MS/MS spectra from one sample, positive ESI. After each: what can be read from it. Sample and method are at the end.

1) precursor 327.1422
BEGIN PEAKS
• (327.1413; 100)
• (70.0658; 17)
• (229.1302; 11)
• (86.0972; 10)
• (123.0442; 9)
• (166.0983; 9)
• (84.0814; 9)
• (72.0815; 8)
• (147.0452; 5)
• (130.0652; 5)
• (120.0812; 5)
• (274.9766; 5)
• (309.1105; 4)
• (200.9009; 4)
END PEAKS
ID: Fragments with one fitting formula: 166.0983 C8H12N3O+, 130.0652 C9H8N+, 123.0442 C7H7O2+, 120.0812 C8H10N+, 86.0972 C5H12N+, 84.0814 C5H10N+, 72.0815 C4H10N+, 70.0658 C4H8N+. Often a marker: 130.0652 (indole methylene), 120.0812 (phenylalanine immonium), 86.0972 (leucine or isoleucine immonium); isomers are possible. Formula: undetermined. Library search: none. Retention 2.4 min.

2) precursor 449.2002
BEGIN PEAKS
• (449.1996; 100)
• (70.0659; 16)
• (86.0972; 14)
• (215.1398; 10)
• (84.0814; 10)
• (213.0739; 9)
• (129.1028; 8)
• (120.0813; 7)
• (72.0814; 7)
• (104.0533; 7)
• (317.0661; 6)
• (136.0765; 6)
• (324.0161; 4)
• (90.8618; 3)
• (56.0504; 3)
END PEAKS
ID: Fragments with one fitting formula: 136.0765 C8H10NO+, 129.1028 C6H13N2O+, 120.0813 C8H10N+, 86.0972 C5H12N+, 84.0814 C5H10N+, 72.0814 C4H10N+, 70.0659 C4H8N+. Often a marker: 136.0765 (tyrosine immonium), 120.0813 (phenylalanine immonium), 86.0972 (leucine or isoleucine immonium); isomers are possible. Formula: undetermined. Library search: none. Retention 2.4 min.

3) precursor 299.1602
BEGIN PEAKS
• (299.1608; 100) "C14H23N2O5+ precursor"
• (111.0557; 42) "C5H7N2O+"
• (157.0612; 26) "C6H9N2O3+"
• (253.1547; 18) "C13H21N2O3+ (loss of CH2O2)"
• (84.0815; 15) "C5H10N+"
• (123.0442; 10) "C7H7O2+"
• (86.0970; 10) "C5H12N+"
• (151.9768; 8)
• (72.0814; 8) "C4H10N+"
• (129.1023; 7) "C6H13N2O+"
• (276.0670; 6)
• (175.0053; 5)
• (107.0492; 5) "C7H7O+"
• (247.1247; 5)
• (281.1875; 5)
• (127.9926; 5)
• (193.0169; 5)
• (115.9561; 5)
END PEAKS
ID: Ion formula probably C14H23N2O5+. (p = 0.76). Retention 2.4 min.

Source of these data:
Organism: Homo sapiens
Instrument: Q Exactive
Method: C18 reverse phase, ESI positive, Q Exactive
Extract: methanol-water (1:1)
Material: feces
Clinical group: rheumatoid arthritis
Treatment: anti-inflammatory diet
Time: visit T3
Project: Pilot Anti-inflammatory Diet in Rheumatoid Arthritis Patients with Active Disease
